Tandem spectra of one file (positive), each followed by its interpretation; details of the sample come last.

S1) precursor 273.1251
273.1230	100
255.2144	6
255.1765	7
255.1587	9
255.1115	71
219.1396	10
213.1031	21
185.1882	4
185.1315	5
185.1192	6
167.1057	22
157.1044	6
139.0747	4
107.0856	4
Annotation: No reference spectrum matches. Tentative formulas, best first: C15H17N2O3+ (55% of fragment height). Losses from the precursor: C2H4O2 to 213.1031. RT 848 s.

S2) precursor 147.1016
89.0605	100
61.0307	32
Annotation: Ion C7H15O3+, likely [M+H]+ of C7H14O3; structure open. Confidence 0.85. RT 849 s.
Ranked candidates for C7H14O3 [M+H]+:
- 2-ethoxy-2,4-dimethyl-1,3-dioxolane, CCOC1(C)OCC(C)O1: 0.07
- 2-(ethoxymethyl)-4-methyl-1,3-dioxolane, CCOCC1OCC(C)O1: 0.07
- 4-ethoxy-2,2-dimethyl-1,3-dioxolane, CCOC1COC(C)(C)O1: 0.05
- not listed: 0.81

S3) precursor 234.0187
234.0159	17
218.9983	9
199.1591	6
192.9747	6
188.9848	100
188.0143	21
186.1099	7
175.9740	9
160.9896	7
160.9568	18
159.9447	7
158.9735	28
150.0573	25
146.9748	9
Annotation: Reads as calcium adduct ion (CaC8H11O4Na+). Confidence 0.65. RT 849 s.

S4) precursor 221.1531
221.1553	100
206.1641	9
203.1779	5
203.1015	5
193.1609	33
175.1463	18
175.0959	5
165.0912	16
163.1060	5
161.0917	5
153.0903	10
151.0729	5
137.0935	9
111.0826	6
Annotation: Ion formula C14H21O2+; adduct and structure open. A better scan would help confirm this. RT 851 s.

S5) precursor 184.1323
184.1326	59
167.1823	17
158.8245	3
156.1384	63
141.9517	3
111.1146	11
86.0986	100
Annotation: Ion formula C10H18NO2+; adduct and structure open. A better scan would help confirm this. RT 852 s.

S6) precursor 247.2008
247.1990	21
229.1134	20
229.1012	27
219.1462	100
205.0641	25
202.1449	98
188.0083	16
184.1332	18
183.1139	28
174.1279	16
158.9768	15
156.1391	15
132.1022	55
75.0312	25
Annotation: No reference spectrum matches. Formula: undetermined. Losses from the precursor: C2H7N to 202.1449, C3H9NO2 to 156.1391. RT 852 s.

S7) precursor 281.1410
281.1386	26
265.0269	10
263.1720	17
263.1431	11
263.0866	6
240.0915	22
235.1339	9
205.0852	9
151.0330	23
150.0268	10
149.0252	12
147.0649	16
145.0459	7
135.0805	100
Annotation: Ion formula probably C15H21O5+. A better scan would help confirm this. Confidence 0.80. RT 852 s.

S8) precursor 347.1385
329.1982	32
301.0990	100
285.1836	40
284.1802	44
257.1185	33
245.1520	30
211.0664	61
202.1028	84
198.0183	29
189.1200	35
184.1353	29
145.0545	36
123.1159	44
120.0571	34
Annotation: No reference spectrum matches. Tentative formulas, best first: C13H23N4O5S+ (85% of fragment height). Losses from the precursor: C2H6O to 301.0990. RT 853 s.

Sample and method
Sample origin: Aspergillus sydowii
MS platform: TripleTOF 5600
Treatment: 1 M NaCl (optimal)
Time: 4 days
Method: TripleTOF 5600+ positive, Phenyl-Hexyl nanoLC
Strain: EXF-12860
Material: culture supernatant
Project: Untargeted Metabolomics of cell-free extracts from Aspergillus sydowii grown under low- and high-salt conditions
